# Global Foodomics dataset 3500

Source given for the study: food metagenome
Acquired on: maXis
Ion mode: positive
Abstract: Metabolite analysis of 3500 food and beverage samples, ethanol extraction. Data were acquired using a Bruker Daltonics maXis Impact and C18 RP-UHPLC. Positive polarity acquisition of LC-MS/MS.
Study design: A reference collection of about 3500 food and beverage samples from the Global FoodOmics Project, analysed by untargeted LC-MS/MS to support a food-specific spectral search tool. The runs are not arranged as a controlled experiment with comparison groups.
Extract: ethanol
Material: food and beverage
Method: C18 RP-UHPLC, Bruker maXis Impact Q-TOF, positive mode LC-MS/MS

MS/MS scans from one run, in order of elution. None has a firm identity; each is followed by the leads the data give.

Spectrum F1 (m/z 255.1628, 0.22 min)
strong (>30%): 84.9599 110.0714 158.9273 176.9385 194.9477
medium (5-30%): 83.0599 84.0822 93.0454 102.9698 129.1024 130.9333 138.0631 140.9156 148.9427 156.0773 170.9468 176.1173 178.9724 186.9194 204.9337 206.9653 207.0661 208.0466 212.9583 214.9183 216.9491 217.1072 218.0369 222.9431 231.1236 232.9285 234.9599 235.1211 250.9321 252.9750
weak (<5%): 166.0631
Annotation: By mass alone: 83.0599 C4H7N2+.

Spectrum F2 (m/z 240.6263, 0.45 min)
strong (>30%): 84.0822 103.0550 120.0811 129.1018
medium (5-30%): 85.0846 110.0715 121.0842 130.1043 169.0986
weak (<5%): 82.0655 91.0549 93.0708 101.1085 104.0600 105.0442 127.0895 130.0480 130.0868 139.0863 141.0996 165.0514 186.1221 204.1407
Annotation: No annotation.

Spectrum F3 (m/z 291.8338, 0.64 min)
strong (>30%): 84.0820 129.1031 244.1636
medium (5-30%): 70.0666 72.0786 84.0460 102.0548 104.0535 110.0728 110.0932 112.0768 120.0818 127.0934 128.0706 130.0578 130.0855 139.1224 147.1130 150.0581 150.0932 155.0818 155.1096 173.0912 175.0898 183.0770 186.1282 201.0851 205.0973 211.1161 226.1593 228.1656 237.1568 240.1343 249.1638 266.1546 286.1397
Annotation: No confident match or formula.

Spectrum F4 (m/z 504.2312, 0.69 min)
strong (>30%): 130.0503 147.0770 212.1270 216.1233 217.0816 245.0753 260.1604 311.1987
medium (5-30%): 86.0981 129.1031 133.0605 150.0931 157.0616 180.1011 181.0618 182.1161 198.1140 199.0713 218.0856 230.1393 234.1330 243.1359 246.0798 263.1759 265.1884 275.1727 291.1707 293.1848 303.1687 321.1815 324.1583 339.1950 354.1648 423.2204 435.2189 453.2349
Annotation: Likely formula C20H33N5O10 ([M+H]+, ion C20H34N5O10+).
Assigned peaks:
  130.0503: C5H8NO3+
  133.0605: C4H9N2O3+
  147.0770: C5H11N2O3+
  157.0616: C6H9N2O3+
  180.1011: C10H14NO2+
  181.0618: C8H9N2O3+
  182.1161: C8H14N4O+•
  198.1140: C13H14N2+•
  199.0713: C8H11N2O4+
  217.0816: C8H13N2O5+
  234.1330: C10H20NO5+
  243.1359: C14H17N3O+•
  260.1604: C11H22N3O4+
  263.1759: C15H23N2O2+
  291.1707: C16H23N2O3+
  293.1848: C16H25N2O3+
  311.1987: C19H25N3O+•
  321.1815: C17H25N2O4+
  354.1648: C16H24N3O6+
  435.2189: C18H33N3O9+•

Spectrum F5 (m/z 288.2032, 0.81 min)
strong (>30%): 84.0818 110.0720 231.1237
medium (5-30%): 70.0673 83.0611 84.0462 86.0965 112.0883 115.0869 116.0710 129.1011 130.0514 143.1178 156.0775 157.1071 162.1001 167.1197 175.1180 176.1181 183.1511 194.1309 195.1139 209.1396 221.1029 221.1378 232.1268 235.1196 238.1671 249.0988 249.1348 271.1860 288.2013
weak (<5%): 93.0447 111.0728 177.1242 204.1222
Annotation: By mass alone: 115.0869 C5H11N2O+, 86.0965 C5H12N+, 83.0611 C4H7N2+.

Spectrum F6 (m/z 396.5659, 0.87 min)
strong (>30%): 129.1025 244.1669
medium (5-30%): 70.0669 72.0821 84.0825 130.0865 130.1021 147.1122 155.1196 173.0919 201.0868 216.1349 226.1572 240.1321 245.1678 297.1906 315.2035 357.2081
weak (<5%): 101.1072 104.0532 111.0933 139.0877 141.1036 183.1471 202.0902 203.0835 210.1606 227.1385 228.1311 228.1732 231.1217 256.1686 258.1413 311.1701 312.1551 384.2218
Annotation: By mass alone: 173.0919 C7H13N2O3+, 147.1122 C6H15N2O2+, 130.0865 C6H12NO2+.

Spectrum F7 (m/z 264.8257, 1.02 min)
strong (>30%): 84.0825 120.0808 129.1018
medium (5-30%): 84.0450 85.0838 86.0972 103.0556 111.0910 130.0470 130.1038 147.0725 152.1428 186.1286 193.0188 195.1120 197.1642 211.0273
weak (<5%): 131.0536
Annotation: Unassigned.

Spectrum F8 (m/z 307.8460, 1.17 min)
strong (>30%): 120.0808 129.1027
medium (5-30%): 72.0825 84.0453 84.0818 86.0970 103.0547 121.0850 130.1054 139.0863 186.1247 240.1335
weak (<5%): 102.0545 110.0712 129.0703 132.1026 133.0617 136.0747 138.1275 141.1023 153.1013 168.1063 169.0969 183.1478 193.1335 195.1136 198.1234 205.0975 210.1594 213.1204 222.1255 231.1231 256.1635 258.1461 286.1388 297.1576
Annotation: By mass alone: 103.0547 C8H7+, 86.0970 C5H12N+, 84.0453 C4H6NO+.

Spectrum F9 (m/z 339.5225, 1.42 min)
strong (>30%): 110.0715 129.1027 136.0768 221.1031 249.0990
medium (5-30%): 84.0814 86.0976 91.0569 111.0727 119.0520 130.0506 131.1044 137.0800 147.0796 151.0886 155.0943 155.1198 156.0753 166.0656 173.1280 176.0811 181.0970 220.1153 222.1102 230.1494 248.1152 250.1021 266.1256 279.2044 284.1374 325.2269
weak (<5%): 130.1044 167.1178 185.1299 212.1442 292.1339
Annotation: By mass alone: 130.0506 C5H8NO3+, 84.0814 C5H10N+. Often a marker: 84.0814 (lysine or pipecolate immonium); isomers are possible.

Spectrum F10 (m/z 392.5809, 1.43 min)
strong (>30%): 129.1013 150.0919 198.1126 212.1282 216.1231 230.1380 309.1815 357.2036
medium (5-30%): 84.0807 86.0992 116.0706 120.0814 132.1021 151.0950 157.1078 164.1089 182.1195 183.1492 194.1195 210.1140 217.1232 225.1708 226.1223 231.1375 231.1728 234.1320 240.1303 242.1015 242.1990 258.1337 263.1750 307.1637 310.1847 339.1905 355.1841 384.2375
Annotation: By mass alone: 157.1078 C6H13N4O+, 150.0919 C9H12NO+, 132.1021 C6H14NO2+, 116.0706 C5H10NO2+, 84.0807 C5H10N+.

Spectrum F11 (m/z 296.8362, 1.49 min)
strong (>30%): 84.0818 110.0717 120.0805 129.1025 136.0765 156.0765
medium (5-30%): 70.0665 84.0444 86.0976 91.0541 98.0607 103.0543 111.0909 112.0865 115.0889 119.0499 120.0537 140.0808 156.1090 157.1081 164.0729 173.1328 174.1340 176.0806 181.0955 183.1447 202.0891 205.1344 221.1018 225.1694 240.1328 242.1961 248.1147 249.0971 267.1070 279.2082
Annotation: By mass alone: 91.0541 C7H7+, 84.0444 C4H6NO+.

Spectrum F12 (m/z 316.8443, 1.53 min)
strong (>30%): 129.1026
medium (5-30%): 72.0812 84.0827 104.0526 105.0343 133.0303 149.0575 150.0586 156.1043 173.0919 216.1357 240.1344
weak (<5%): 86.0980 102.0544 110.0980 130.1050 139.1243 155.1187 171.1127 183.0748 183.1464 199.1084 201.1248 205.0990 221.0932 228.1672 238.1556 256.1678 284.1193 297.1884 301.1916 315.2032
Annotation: By mass alone: 72.0812 C4H10N+.

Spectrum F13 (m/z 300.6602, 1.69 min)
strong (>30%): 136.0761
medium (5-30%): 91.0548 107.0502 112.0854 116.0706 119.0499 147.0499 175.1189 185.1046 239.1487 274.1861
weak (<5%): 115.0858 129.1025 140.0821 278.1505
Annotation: By mass alone: 91.0548 C7H7+. Often a marker: 91.0548 (benzyl or tropylium); isomers are possible.

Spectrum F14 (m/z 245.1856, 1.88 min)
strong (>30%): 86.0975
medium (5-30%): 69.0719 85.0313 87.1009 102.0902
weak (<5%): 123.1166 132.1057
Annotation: Ion formula C12H25N2O3+; adduct and structure open. A better scan would help confirm this.

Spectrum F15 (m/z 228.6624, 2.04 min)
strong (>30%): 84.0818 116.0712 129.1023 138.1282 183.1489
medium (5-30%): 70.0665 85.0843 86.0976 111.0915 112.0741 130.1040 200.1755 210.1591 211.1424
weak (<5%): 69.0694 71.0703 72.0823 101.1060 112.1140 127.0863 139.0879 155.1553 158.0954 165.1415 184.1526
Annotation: No confident match or formula.

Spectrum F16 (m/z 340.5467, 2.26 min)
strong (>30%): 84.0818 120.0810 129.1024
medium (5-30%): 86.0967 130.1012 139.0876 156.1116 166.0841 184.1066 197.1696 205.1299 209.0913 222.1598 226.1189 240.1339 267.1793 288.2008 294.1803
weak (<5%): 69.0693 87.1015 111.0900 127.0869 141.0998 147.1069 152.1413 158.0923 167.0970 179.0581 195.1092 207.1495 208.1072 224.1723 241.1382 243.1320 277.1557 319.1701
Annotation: By mass alone: 86.0967 C5H12N+. Often a marker: 86.0967 (leucine or isoleucine immonium); isomers are possible.
